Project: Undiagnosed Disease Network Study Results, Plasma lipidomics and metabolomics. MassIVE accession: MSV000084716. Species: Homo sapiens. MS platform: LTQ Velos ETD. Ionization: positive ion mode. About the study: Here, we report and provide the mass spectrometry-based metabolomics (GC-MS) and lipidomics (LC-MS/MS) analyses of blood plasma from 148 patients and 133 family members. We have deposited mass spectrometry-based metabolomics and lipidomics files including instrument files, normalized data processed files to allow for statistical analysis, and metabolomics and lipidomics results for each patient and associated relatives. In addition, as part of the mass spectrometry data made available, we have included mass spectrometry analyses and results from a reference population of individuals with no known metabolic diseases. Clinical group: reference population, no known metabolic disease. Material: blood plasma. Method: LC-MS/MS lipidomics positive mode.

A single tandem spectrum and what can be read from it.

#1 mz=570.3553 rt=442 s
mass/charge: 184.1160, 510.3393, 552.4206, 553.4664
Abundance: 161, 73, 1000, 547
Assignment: The ion is C30H53NO7P+. This scan alone may not settle the call. Some main peaks are unassigned, so the spectrum may be mixed.
